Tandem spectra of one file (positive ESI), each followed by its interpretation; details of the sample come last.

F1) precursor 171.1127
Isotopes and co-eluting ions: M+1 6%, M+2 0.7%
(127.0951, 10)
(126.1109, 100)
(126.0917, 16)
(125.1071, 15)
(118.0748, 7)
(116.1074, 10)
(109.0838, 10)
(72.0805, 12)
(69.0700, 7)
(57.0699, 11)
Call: Ion C8H15N2O2+, likely [M+H]+ of C8H14N2O2; structure open. Some main peaks are unassigned, so the spectrum may be mixed. RT = 50 s CE 40.

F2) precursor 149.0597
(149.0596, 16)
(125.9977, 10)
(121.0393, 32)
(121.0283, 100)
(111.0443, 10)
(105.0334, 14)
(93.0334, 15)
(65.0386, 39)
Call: Neutral losses: C2H4 to 121.0283. By mass alone: 93.0334 C6H5O+, 65.0386 C5H5+. The spectrum may be mixed. RT = 53 s CE 40.

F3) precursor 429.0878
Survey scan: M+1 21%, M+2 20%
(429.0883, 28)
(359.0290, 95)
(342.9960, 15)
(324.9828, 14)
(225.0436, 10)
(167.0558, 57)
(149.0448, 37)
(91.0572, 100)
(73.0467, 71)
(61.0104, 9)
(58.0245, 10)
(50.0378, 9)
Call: Reads as siloxane background ion. RT = 54 s CE 40.

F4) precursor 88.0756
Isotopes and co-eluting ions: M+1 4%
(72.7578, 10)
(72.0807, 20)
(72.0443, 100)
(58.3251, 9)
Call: Ion formula probably C4H10NO+. Possibly formed in the source. RT = 54 s CE 40.
Peak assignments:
72.0443: C3H6NO+

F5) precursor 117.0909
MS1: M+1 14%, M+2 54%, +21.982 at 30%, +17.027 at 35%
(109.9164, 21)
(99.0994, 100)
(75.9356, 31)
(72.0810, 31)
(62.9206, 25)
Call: Ion formula probably C6H13O2+. Some main peaks are unassigned, so the spectrum may be mixed. RT = 54 s CE 40.

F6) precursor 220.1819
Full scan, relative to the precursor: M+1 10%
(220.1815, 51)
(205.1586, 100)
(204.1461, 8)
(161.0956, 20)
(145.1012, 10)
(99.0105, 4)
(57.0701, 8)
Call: By mass alone: 145.1012 C11H13+, 57.0701 C4H9+. RT = 55 s CE 40.

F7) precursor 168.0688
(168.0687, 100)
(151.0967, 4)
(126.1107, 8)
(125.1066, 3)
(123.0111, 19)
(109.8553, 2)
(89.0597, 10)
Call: Ion formula probably C5H14NO3S+. The spectrum may be mixed. RT = 55 s CE 40.
Peak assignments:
168.0687: precursor
123.0111: C3H7O3S+
89.0597: C4H9O2+

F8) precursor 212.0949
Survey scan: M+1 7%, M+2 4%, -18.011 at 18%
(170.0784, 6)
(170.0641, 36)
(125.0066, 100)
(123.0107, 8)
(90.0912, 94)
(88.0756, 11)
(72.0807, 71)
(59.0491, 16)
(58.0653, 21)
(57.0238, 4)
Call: Ion C7H18NO4S+, likely [M+H]+ of C7H17NO4S; structure open. Class: Organic sulfonic acids and derivatives. RT = 55 s CE 40.
Peak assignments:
123.0107: C3H7O3S+
90.0912: C4H12NO+
88.0756: C4H10NO+
72.0807: C4H10N+
59.0491: C3H7O+
58.0653: C3H8N+
Structure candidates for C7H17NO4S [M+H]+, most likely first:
C[N+](C)(CCO)CCCS(=O)(=O)[O-], p=0.34
CCN(CCO)CCCS(=O)(=O)O (in silico), p=0.04
not listed, p=0.62

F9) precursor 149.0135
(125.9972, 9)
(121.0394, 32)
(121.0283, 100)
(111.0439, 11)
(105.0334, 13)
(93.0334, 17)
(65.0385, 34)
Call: No annotation. The spectrum may be mixed. RT = 56 s CE 40.

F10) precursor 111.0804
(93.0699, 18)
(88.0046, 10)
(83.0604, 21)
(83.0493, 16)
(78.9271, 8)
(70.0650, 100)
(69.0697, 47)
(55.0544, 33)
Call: Neutral losses: C2H2O to 69.0697. By mass alone: 93.0699 C7H9+, 83.0604 C4H7N2+, 83.0493 C5H7O+, 70.0650 C4H8N+, 69.0697 C5H9+, 55.0544 C4H7+. Often a marker: 70.0650 (proline immonium); isomers are possible. The spectrum may be mixed. RT = 57 s CE 40.

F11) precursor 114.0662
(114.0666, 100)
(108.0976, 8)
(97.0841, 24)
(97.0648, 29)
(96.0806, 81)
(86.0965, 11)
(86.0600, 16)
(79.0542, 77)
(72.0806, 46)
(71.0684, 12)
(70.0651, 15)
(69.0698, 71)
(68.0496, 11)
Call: Ion formula probably C4H8N3O+. The spectrum may be mixed. RT = 58 s CE 40.

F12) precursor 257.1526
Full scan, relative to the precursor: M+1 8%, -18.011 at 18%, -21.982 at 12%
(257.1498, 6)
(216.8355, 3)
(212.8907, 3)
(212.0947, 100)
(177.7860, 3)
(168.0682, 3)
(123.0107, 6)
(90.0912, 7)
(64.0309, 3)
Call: Neutral losses: C2H7N to 212.0947. By mass alone: 90.0912 C4H12NO+. RT = 58 s CE 40.

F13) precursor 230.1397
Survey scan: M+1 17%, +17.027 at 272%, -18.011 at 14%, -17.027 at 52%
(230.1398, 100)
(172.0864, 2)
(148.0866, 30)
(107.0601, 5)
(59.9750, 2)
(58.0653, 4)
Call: Ion formula probably C12H16N5+. RT = 61 s CE 40.
Peak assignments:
230.1398: precursor
172.0864: C10H10N3+
148.0866: C8H10N3+
107.0601: C6H7N2+
58.0653: C3H8N+

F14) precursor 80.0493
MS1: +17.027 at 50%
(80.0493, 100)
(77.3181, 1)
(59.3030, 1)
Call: Ion formula C5H6N+; adduct and structure open. Another ion of the same compound would help confirm this. RT = 62 s CE 40.

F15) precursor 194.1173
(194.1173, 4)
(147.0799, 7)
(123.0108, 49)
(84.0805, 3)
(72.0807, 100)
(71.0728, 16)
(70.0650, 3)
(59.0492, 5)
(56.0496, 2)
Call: By mass alone: 72.0807 C4H10N+, 59.0492 C3H7O+. The spectrum may be mixed. RT = 62 s CE 40.

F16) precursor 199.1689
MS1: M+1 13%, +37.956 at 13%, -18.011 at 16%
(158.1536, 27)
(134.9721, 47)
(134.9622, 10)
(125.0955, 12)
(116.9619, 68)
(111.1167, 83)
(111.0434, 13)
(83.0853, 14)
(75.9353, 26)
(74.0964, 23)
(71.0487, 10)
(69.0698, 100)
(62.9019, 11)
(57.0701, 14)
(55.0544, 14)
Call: Ion formula probably C12H23O2+. This spectrum alone may not be enough to confirm it. RT = 63 s CE 40.
Peak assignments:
125.0955: C8H13O+
111.1167: C8H15+
83.0853: C6H11+
71.0487: C4H7O+
69.0698: C5H9+
57.0701: C4H9+
55.0544: C4H7+
Structure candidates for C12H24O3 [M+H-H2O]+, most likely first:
CC(C)C(=O)OCC(C)(C)C(O)C(C)C, p=0.12
not listed, p=0.88

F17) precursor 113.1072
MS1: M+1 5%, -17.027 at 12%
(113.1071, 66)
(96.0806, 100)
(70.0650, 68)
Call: Ion formula C6H13N2+; adduct and structure open. RT = 64 s CE 40.
Peak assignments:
113.1071: precursor
96.0806: C6H10N+
70.0650: C4H8N+
Structure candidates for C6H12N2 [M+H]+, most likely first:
2,4,5-trimethyl-2,3-dihydro-1H-imidazole, CC1=C(C)NC(C)N1, p=0.03
5,6-dimethyl-1,2,3,6-tetrahydropyrazine, CC1=NCCNC1C, p=0.03
1,2,3,6,7,8-hexahydro-1,4-diazocine, C1=NCCNCCC1, p=0.03
1-[(2R)-pyrrolidin-2-yl]ethanimine, CC(=N)C1CCCN1, p=0.03
not listed, p=0.88

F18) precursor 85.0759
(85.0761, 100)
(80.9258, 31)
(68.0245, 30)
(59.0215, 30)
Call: Ion formula probably C4H9N2+. RT = 64 s CE 40.

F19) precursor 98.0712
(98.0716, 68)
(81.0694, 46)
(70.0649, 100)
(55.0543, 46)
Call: Ion C4H8N3+, likely [M+H]+ of C4H7N3; structure open. The spectrum may be mixed. RT = 64 s CE 40.

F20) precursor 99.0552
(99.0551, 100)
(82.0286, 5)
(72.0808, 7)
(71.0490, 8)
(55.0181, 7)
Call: Ion formula C4H7N2O+; adduct and structure open. The spectrum may be mixed. RT = 64 s CE 40.

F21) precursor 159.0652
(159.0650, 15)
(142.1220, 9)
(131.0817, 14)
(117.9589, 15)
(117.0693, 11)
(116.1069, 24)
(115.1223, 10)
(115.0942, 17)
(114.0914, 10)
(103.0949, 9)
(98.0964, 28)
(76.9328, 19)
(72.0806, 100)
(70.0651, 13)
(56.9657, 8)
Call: Not annotated. The spectrum may be mixed. RT = 65 s CE 40.

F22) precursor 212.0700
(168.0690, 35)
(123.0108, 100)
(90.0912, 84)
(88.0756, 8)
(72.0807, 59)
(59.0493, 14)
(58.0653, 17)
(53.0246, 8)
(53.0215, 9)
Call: By mass alone: 90.0912 C4H12NO+, 88.0756 C4H10NO+, 72.0807 C4H10N+, 59.0493 C3H7O+, 58.0653 C3H8N+. The spectrum may be mixed. RT = 66 s CE 40.

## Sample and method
Mass spectrometer: Thermo Q Exactive HF-X Orbitrap
Study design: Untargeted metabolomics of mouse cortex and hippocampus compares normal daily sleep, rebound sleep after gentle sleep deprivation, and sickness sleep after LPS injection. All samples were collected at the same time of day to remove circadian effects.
Method: data-dependent MS/MS, positive mode
Run type: pooled QC
Sample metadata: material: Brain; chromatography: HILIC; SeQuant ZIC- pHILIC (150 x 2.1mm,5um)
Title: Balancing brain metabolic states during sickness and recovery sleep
